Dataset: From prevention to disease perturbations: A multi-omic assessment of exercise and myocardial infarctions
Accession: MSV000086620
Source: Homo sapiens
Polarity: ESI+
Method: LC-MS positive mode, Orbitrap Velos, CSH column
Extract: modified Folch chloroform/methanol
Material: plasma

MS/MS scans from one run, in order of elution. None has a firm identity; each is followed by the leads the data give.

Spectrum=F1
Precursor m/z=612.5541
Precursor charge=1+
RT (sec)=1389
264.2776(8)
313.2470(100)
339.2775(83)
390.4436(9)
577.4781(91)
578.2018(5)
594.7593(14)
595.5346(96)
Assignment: Tentative composition C37H74NO5+. A better scan would help confirm this.

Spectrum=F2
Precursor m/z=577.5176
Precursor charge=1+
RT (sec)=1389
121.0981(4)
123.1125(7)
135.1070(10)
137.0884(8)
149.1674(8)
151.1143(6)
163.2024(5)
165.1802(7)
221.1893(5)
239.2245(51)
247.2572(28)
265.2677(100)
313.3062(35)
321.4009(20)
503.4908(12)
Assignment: Ion formula C37H69O4+; adduct and structure open. A better scan would help confirm this.

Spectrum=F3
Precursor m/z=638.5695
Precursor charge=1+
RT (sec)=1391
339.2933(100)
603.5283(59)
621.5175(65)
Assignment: Ion formula C39H76NO5+; adduct and structure open.

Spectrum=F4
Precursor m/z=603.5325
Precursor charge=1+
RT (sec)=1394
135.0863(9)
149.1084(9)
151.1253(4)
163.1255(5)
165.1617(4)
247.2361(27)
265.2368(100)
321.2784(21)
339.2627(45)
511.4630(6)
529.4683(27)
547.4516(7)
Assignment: Tentative composition C39H71O4+. A better scan would help confirm this. Some main peaks are unassigned, so the spectrum may be mixed.

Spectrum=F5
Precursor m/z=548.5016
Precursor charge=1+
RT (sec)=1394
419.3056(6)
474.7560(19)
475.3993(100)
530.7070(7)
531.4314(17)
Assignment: Ion formula C35H66NO3+; adduct and structure open. A better scan would help confirm this.

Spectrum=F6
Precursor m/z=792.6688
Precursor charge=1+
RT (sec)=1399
252.2691(14) (C17H34N+)
264.2686(100) (C18H34N+)
265.2719(16)
282.2794(14) (C18H36NO+)
614.6235(4) (C42H80NO+)
Assignment: Tentatively the lipid HexCer 42:2;O2 (C48H91NO8, [M+H-H2O]+).

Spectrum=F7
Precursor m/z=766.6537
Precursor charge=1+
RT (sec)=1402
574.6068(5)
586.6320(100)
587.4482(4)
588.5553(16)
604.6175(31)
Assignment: Tentative composition C46H88NO7+.

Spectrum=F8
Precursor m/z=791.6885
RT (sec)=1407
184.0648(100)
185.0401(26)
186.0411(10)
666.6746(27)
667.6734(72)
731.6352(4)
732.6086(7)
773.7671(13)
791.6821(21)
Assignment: Tentatively the lipid SM 40:0;O2 (C45H93N2O6P, [M+H]+). The selected precursor is its M+2 isotope peak.

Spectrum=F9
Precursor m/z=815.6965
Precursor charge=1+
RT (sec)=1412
184.0508(100) (C12H8O2+•)
185.0284(5)
756.6433(7)
785.4212(9)
796.7014(4)
797.7173(15)
Assignment: Tentatively the lipid SM 42:1;O2 (C47H95N2O6P, [M+H]+).

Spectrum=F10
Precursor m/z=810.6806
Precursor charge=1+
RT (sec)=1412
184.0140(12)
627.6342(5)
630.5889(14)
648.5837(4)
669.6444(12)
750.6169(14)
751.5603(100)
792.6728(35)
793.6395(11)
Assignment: Tentative composition C48H92NO8+. A better scan would help confirm this.

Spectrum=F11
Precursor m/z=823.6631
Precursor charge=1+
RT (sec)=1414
146.9819(15) (C2H5NaO4P+)
640.6008(100)
641.6040(39)
764.5935(38) (C43H84NNaO6P+ (loss of C3H9N))
765.5963(17)
Assignment: C46H93N2NaO6P+; most likely C46H93N2O6P as [M+Na]+. No structure assigned. Likely class: Sphingolipids.

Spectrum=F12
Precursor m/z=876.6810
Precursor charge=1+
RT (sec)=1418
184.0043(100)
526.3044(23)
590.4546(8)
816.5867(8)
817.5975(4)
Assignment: Tentative composition C52H95NO7P+. A better scan would help confirm this.

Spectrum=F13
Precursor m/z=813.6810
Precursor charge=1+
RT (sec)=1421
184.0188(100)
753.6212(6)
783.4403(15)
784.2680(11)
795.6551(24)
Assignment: Tentative composition C47H94N2O6P+. A better scan would help confirm this.

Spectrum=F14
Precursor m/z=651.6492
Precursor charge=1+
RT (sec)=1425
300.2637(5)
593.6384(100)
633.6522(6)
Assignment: Likely inorganic or metal-containing ion. A better scan would help confirm this.

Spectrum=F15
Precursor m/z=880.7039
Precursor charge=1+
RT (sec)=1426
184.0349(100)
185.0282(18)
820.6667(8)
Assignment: Tentative composition C52H97NO7P+. The selected precursor is its M+2 isotope peak.

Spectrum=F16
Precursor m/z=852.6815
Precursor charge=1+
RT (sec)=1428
184.0871(100) (C13H12O+•)
792.6877(14)
793.6622(6)
Assignment: Tentative composition C50H95NO7P+. A better scan would help confirm this.

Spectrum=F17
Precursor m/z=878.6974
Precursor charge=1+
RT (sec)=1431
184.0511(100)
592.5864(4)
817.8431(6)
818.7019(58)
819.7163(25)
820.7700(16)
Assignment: C52H97NO7P+; most likely C52H96NO7P as [M+H]+. No structure assigned. A better scan would help confirm this.

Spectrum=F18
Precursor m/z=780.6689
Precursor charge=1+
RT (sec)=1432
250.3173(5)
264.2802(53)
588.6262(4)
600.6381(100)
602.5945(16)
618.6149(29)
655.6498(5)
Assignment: Ion formula C47H90NO7+; adduct and structure open. A better scan would help confirm this.

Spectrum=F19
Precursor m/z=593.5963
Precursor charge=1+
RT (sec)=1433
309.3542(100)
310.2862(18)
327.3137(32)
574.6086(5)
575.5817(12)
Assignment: Tentative composition C38H77N2O2+.

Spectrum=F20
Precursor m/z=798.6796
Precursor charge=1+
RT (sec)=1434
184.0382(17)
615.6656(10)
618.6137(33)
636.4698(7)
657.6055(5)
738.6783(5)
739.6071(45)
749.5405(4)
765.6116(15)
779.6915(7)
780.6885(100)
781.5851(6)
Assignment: Tentative composition C47H92NO8+.

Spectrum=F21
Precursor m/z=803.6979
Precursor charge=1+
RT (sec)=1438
184.0291(100) (C8H9O3P+•)
744.6106(7)
785.7902(11)
Assignment: C46H96N2O6P+; most likely C46H95N2O6P as [M+H]+. No structure assigned. Likely class: Sphingolipids. A better scan would help confirm this.

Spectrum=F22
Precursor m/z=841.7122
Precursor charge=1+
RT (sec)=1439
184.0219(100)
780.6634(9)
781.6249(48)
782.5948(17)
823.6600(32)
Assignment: Ion formula C49H98N2O6P+; adduct and structure open. A better scan would help confirm this. Some main peaks are unassigned, so the spectrum may be mixed.

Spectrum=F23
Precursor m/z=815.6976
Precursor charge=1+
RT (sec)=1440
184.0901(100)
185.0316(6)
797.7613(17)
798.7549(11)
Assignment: Tentative composition C47H96N2O6P+.

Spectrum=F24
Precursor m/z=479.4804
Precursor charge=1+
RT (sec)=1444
95.0853(27) (C7H11+)
97.1009(20) (C7H13+)
103.0752(6) (C5H11O2+)
109.1011(22) (C8H13+)
111.1168(13) (C8H15+)
121.1012(6) (C9H13+)
123.1169(14) (C9H15+)
125.0961(6) (C8H13O+)
135.1170(8) (C10H15+)
137.1326(7) (C10H17+)
139.1118(8) (C9H15O+)
149.1326(8) (C11H17+)
153.1275(8) (C10H17O+)
163.1482(6) (C12H19+)
167.1432(6) (C11H19O+)
425.4358(73) (C28H57O2+ (loss of C4H6))
426.4388(21)
479.4826(100) (precursor)
Assignment: Tentative composition C32H63O2+.

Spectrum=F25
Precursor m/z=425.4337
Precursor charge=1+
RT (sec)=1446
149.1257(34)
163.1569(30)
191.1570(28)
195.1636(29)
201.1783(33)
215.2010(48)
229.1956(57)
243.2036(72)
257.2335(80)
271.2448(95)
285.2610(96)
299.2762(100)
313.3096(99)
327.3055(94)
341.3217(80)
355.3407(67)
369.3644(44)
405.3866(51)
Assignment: Tentative composition C28H57O2+. Some main peaks are unassigned, so the spectrum may be mixed.
